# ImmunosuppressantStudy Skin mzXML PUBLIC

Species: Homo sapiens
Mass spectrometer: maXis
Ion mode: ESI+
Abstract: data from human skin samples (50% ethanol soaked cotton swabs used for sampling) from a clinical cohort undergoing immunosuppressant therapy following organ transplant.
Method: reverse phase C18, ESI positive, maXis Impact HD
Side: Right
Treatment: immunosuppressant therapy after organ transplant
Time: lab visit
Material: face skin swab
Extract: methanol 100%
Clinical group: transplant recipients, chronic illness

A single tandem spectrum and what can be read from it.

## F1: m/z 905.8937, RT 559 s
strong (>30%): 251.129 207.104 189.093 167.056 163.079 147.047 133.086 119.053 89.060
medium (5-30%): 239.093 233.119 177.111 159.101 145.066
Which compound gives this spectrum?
By mass alone: 89.060 C4H9O2+.
